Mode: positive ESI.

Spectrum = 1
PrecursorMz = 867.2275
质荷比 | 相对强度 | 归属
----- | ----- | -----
139.0378 | 66 | 
163.0384 | 60 | C9H7O3+
204.9854 | 60 | 
230.0726 | 63 | 
237.0161 | 66 | 
241.1544 | 60 | 
247.0858 | 60 | 
251.0590 | 88 | 
272.8737 | 66 | 
287.0146 | 60 | 
291.0887 | 368 | 
292.0885 | 134 | C22H12O+•
293.0495 | 68 | 
296.9438 | 74 | 
310.9635 | 66 | 
313.0777 | 68 | C10H17O11+
325.9573 | 108 | 
333.1252 | 60 | C23H18NaO+
388.0884 | 86 | 
423.1227 | 74 | 
424.1332 | 71 | 
445.0506 | 91 | 
445.1099 | 999 | C20H22NaO10+
445.1591 | 163 | C34H21O+
446.1224 | 171 | C22H22O10+•
447.1271 | 94 | 
456.5520 | 74 | 
467.1392 | 68 | 
479.0877 | 103 | 
480.8735 | 68 | 
485.9851 | 68 | 
558.1693 | 83 | 
704.0852 | 88 | 
716.6383 | 91 | 
753.2380 | 120 | 
864.1695 | 66 | 
Ion formula probably C40H44NaO20+. A better scan would help confirm this. (p = 0.81). Observed at 1.5 min.

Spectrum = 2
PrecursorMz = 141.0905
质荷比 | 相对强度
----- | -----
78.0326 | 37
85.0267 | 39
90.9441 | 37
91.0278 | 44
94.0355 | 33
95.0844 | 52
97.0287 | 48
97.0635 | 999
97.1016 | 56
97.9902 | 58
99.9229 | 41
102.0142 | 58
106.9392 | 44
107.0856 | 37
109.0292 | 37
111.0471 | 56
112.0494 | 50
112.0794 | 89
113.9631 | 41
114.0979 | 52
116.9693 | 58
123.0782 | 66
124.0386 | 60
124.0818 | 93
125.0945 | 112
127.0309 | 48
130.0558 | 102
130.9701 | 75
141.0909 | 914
Composition C8H13O2+; not identified further. A better scan would help confirm this. Observed at 1.0 min.

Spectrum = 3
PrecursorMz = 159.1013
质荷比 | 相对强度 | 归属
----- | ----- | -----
79.0169 | 84 | 
90.9499 | 86 | 
97.0639 | 442 | 
99.0797 | 118 | C6H11O+
106.9862 | 86 | 
116.9794 | 68 | 
117.0587 | 44 | 
123.0812 | 68 | C8H11O+
128.9474 | 191 | 
132.0631 | 52 | 
132.0779 | 81 | 
132.9812 | 76 | 
135.9435 | 123 | 
139.0495 | 89 | 
140.1050 | 55 | 
140.9856 | 47 | 
141.0919 | 999 | C8H13O2+
142.0976 | 63 | 
146.9631 | 42 | 
153.9600 | 68 | 
C8H15O3+; most likely C8H14O3 as [M+H]+. No structure assigned. A better scan would help confirm this. (p = 0.91). Observed at 1.0 min.

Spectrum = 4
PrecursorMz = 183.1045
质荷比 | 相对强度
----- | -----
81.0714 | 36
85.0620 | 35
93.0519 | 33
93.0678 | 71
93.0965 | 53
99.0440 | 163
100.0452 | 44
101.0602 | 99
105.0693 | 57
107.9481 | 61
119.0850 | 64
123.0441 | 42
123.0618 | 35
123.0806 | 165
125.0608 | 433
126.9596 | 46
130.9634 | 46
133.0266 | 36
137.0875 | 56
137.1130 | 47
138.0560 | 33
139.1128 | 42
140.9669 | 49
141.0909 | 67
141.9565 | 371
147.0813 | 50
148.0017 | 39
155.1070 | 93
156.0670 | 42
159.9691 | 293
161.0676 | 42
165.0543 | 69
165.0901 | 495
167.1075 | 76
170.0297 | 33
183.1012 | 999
Unknown. Observed at 1.3 min.

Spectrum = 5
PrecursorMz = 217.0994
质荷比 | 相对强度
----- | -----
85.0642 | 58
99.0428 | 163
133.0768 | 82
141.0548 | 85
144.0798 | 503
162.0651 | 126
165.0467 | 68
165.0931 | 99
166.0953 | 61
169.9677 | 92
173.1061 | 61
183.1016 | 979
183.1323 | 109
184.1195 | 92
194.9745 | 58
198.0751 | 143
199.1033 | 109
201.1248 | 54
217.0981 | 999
Small ions: 133.0768 C8H9N2+. Observed at 1.4 min.

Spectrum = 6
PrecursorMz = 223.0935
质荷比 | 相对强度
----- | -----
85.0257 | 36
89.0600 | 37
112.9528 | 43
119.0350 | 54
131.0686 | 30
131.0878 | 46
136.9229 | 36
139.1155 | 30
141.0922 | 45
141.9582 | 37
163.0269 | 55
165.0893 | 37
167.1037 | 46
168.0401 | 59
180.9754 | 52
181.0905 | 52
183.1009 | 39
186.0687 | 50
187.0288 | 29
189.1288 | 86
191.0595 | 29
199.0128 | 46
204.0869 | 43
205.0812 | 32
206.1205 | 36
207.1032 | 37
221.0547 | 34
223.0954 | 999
Ion formula probably C10H16NaO4+. A better scan would help confirm this. Observed at 1.2 min.

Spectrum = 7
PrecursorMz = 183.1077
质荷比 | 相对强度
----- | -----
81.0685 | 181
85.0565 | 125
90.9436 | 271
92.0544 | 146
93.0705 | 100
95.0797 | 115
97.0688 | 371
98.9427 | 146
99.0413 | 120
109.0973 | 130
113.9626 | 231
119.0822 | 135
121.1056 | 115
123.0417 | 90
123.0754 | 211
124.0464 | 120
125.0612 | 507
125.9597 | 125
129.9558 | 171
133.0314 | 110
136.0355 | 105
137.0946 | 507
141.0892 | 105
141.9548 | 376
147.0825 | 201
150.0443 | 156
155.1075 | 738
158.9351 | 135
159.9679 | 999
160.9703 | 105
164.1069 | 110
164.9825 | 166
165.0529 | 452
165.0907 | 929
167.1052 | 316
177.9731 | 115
Not annotated. Observed at 1.3 min.

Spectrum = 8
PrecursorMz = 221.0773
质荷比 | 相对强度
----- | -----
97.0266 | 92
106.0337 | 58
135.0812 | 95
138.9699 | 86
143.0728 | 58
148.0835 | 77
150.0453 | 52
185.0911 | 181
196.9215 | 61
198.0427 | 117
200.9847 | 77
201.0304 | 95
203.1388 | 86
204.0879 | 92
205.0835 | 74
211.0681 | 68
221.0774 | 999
Ion formula probably C10H14NaO4+. A better scan would help confirm this. Observed at 1.7 min.

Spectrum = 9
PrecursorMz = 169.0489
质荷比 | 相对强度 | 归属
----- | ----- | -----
84.9595 | 40 | 
100.9879 | 53 | C3HO4+
109.0283 | 79 | C6H5O2+
111.0075 | 40 | C5H3O3+
113.0607 | 35 | C6H9O2+
126.0306 | 86 | C6H6O3+•
128.9898 | 48 | 
129.9553 | 55 | 
131.9492 | 39 | 
137.0346 | 50 | 
139.0324 | 48 | 
139.1154 | 33 | 
139.9810 | 33 | 
141.0549 | 464 | C7H9O3+
141.0889 | 33 | 
145.0609 | 52 | 
146.0580 | 61 | 
147.0026 | 50 | 
148.0311 | 42 | 
148.0490 | 52 | 
151.0364 | 29 | 
151.0761 | 131 | 
151.1236 | 57 | 
159.0605 | 57 | 
161.9903 | 44 | 
169.0490 | 999 | precursor
Ion formula probably C8H9O4+. (p = 0.84). Observed at 1.4 min.
Candidates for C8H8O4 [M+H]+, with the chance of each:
- 2,6-Dimethoxyquinone, COC1=CC(=O)C=C(OC)C1=O (0.10)
- other (0.90)

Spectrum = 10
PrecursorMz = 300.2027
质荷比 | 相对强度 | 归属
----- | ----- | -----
89.0583 | 197 | 
96.0910 | 59 | 
103.0360 | 85 | 
106.0603 | 66 | 
107.0634 | 92 | 
109.0628 | 105 | 
114.0801 | 69 | 
114.9976 | 82 | 
133.0873 | 151 | 
156.0774 | 92 | 
162.0926 | 62 | 
184.0786 | 82 | 
193.0555 | 72 | 
197.1017 | 85 | C7H17O6+
207.0107 | 62 | 
221.1295 | 59 | 
223.1255 | 56 | 
236.1512 | 53 | 
246.1276 | 59 | 
248.1543 | 56 | 
257.2443 | 76 | 
258.0186 | 59 | 
263.9895 | 62 | 
265.0775 | 79 | 
265.1796 | 108 | 
279.0190 | 69 | 
282.1005 | 62 | 
283.1743 | 999 | C12H27O7+
[M+NH4]+ of C12H26O7; best candidate, uncertain: Hexaethylene glycol, OCCOCCOCCOCCOCCOCCO. A better scan would help confirm this. (p = 0.52). Observed at 1.4 min.
Candidates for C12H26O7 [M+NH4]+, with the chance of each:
- Hexaethylene glycol, OCCOCCOCCOCCOCCOCCO (0.52)
- other (0.48)

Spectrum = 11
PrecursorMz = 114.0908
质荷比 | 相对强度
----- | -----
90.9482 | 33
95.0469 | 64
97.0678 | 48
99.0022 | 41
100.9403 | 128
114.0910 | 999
Composition C6H12NO+; not identified further. A better scan would help confirm this. Observed at 0.8 min.

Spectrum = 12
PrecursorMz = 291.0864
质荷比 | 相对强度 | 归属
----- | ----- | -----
82.0526 | 21 | 
110.0718 | 25 | 
111.0533 | 25 | 
119.0489 | 38 | 
123.0447 | 250 | C7H7O2+
130.0500 | 22 | 
137.0605 | 56 | C8H9O2+
139.0387 | 999 | C7H7O3+
140.0426 | 106 | 
143.0491 | 36 | 
147.0408 | 151 | 
154.0164 | 29 | 
158.0737 | 30 | 
161.0608 | 50 | C10H9O2+
161.0995 | 30 | 
165.0522 | 93 | 
169.0555 | 49 | 
177.0530 | 25 | 
179.0708 | 130 | C10H11O3+
180.0750 | 23 | 
189.0582 | 64 | 
203.0702 | 35 | 
205.0974 | 29 | 
206.0986 | 22 | 
207.0658 | 75 | C11H11O4+
208.0578 | 33 | 
210.0394 | 27 | 
216.0429 | 26 | 
231.0746 | 23 | 
233.0439 | 27 | 
249.0766 | 28 | 
253.0084 | 21 | 
255.0783 | 25 | 
262.0582 | 30 | 
273.0831 | 30 | 
291.0871 | 382 | precursor
[M+H]+ of C15H14O6, probably epicatechin, Oc1cc(O)c2c(c1)OC(c1ccc(O)c(O)c1)C(O)C2. Class: Flavonoids. (p = 0.80). Observed at 1.5 min.
Candidates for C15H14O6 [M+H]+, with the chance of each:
- epicatechin, Oc1cc(O)c2c(c1)OC(c1ccc(O)c(O)c1)C(O)C2 (0.80)
- other (0.20)

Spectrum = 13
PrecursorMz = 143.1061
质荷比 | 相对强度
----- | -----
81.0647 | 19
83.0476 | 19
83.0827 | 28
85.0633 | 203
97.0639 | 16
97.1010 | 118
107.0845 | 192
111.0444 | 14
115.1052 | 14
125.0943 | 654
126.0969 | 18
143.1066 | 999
Ion formula probably C8H15O2+. A better scan would help confirm this. Observed at 0.9 min.

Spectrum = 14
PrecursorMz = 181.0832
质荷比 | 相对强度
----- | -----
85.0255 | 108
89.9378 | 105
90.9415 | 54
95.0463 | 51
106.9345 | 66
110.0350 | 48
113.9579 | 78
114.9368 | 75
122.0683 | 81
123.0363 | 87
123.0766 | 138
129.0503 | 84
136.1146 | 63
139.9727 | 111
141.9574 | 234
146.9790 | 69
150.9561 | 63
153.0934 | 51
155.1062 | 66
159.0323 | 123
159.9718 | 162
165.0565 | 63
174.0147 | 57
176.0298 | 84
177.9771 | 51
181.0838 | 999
Ion formula probably C8H14NaO3+. A better scan would help confirm this. Observed at 1.1 min.

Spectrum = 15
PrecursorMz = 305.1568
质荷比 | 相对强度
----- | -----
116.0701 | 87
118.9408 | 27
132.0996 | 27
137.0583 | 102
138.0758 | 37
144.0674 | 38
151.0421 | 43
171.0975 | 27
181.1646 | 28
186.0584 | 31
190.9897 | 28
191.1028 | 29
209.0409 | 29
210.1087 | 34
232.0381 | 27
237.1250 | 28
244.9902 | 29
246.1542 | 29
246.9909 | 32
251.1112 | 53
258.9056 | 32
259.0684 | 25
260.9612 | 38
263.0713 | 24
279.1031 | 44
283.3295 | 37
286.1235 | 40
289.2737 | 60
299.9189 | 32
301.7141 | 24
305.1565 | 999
Ion formula probably C12H26NaO7+. Another ion of the same compound would help confirm this. Observed at 1.4 min.

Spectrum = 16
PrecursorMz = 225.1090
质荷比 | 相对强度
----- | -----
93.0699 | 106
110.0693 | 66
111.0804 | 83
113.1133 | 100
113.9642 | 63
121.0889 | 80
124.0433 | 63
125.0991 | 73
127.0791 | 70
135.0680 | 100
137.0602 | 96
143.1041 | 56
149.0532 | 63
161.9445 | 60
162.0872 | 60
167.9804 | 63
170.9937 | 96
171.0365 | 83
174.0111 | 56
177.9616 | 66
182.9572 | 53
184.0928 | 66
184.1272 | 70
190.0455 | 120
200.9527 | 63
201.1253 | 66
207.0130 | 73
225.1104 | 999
Ion formula probably C10H18NaO4+. A better scan would help confirm this. Observed at 1.0 min.
